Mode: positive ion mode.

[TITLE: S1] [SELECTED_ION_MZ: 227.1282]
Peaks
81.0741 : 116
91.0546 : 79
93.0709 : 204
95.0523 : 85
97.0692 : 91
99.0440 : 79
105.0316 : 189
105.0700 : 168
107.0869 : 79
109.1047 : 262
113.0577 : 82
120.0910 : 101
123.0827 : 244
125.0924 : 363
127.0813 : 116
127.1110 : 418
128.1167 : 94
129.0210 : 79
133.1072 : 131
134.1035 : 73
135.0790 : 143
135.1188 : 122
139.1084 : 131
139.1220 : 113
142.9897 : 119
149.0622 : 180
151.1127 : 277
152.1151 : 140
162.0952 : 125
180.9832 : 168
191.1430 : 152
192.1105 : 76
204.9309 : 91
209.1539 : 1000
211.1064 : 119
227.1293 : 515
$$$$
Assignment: Small ions: 139.1220 C8H15N2+, 105.0700 C8H9+, 99.0440 C5H7O2+, 91.0546 C7H7+. Elutes at 171 s.

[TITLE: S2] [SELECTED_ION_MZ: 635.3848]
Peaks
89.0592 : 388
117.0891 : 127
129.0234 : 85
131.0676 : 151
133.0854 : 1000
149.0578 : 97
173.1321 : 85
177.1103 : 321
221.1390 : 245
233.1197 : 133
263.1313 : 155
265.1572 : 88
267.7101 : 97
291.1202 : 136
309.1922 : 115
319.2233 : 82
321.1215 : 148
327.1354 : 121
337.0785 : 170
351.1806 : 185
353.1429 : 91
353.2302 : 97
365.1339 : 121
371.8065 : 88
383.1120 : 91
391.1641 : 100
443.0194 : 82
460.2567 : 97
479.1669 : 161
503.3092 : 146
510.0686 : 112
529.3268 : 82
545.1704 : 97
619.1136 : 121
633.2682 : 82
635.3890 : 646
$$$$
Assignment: Small ions: 173.1321 C13H17+, 89.0592 C4H9O2+. Possible markers: 89.0592 (polyethylene glycol unit). Elutes at 172 s.

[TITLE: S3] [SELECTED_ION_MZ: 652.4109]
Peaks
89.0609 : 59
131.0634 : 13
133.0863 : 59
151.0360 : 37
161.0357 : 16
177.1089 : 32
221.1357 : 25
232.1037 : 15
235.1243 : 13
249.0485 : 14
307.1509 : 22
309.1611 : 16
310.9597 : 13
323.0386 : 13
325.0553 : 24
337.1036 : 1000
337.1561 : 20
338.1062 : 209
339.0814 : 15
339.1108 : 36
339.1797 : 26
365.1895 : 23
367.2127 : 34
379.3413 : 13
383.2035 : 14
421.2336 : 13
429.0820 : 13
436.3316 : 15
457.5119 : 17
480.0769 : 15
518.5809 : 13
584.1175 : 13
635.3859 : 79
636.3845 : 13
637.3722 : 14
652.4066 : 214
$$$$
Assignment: Ion formula probably C28H62NO15+. A better scan would help confirm this. Elutes at 173 s.

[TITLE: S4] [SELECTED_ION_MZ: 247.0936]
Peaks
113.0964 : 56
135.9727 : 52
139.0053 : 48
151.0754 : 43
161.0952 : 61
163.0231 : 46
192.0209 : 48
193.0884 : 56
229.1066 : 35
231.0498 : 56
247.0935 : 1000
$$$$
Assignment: Ion formula probably C12H16NaO4+. Elutes at 173 s.

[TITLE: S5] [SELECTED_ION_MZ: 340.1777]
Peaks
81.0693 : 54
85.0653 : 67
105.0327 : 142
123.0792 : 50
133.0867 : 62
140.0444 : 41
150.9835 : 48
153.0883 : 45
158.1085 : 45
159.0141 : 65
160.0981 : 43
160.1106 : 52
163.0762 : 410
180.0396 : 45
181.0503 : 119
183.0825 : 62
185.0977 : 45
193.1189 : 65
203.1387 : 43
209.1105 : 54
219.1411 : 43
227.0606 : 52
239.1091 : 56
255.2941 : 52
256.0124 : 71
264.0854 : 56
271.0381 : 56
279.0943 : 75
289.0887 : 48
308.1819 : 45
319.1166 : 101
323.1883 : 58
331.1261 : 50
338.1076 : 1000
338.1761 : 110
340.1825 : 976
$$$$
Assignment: Small ions: 85.0653 C5H9O+, 81.0693 C6H9+. Elutes at 173 s.

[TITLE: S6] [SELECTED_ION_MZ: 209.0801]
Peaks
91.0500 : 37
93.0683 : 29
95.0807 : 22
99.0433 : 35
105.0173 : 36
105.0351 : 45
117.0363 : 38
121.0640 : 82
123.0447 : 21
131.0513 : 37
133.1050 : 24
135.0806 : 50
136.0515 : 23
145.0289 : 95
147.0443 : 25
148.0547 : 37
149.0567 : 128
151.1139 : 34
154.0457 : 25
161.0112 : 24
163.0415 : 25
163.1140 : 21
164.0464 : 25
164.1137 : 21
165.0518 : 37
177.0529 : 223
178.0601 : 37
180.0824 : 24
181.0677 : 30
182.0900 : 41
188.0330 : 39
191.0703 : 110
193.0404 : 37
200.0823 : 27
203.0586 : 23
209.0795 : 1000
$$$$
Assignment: Composition C11H13O4+; not identified further. Elutes at 174 s.

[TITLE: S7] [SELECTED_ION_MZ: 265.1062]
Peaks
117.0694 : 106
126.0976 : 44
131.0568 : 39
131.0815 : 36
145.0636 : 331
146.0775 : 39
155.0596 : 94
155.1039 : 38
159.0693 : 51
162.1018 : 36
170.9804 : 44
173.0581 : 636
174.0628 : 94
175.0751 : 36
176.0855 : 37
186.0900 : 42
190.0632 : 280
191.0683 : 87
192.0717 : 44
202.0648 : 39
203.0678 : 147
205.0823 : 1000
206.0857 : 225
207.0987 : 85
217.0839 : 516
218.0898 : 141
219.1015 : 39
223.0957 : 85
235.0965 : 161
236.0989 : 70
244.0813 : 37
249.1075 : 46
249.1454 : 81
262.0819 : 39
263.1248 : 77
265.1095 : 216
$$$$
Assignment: Composition C14H17O5+; not identified further. A better scan would help confirm this. Elutes at 175 s.

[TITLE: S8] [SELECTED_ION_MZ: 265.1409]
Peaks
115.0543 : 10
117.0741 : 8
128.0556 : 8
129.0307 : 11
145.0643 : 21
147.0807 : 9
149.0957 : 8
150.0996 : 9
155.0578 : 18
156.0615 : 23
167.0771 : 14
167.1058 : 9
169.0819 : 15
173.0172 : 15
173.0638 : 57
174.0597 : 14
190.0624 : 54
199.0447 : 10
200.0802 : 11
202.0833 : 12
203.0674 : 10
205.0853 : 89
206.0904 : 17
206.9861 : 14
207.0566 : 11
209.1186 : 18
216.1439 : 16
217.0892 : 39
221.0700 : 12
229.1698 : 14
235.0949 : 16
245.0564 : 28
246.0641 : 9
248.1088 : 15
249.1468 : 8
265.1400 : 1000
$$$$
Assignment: Ion formula probably C13H22NaO4+. A better scan would help confirm this. Elutes at 176 s.

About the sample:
Organism or sample type: Homo sapiens
Mass spectrometer: maXis
Material: feces
Project: Danone fermentation study
Keywords: fecal, fermentation, fermented foods
Accession: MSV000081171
